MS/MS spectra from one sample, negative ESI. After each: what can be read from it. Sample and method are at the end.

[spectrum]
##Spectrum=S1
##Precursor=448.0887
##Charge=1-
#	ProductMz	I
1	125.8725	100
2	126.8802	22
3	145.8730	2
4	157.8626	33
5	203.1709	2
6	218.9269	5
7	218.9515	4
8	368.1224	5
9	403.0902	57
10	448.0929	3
Likely inorganic or metal-containing ion. Confidence 0.80. Observed at 4.0 min.

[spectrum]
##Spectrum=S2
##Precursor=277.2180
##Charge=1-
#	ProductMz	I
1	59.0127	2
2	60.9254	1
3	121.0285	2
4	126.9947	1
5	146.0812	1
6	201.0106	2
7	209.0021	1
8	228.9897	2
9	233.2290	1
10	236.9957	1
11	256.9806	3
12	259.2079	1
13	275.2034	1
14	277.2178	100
The ion is C18H29O2-. Observed at 4.0 min.

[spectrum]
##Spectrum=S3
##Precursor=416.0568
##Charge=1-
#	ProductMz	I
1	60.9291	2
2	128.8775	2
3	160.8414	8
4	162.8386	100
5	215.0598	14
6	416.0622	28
Likely inorganic or metal-containing ion. Confidence 0.80. Observed at 4.7 min.

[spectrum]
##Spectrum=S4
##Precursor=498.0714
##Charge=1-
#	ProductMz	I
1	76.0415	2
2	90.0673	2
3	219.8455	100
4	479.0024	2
Likely inorganic or metal-containing ion. Confidence 0.65. Observed at 4.0 min.

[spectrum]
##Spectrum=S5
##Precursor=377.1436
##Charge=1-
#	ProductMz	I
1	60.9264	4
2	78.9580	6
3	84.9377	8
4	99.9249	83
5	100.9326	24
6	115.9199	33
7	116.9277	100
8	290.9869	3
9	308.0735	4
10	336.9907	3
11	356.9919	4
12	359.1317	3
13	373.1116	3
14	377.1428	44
Reads as iron adduct ion (FeC16H32NO3Cl-). Confidence 0.59. Observed at 4.0 min.

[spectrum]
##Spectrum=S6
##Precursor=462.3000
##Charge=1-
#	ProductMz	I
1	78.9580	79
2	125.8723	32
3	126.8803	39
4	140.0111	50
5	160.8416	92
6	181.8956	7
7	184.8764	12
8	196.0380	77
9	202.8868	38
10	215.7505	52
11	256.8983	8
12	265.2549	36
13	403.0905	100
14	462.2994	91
The ion is C23H45NO6P-. This scan alone may not settle the call. Observed at 4.1 min.

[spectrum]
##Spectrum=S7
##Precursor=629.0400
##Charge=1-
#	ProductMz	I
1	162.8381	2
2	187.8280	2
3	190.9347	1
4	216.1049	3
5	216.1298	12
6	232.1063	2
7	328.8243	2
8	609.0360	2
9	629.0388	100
Likely inorganic or metal-containing ion. This scan alone may not settle the call. Confidence 0.78. Observed at 4.7 min.

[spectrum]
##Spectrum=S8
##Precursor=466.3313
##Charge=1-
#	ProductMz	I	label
1	78.9580	44
2	125.8726	3
3	140.0111	4
4	164.8356	14
5	168.0425	15
6	196.0378	10
7	269.2491	100	C17H33O2- loss of C6H16NO4P
8	377.2465	10	C19H38O5P- loss of C4H11NO
9	393.1068	2
10	466.3352	40	precursor
C23H49NO6P-; most likely C23H50NO6P as [M-H]-. No structure assigned. This scan alone may not settle the call. Confidence 0.88. The spectrum may be mixed. Observed at 3.9 min.

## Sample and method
Organism: Danio rerio
MS platform: Thermo Q Exactive HF-X Orbitrap
Material: muscle
Time: 4 weeks
Genotype: wild type
Method: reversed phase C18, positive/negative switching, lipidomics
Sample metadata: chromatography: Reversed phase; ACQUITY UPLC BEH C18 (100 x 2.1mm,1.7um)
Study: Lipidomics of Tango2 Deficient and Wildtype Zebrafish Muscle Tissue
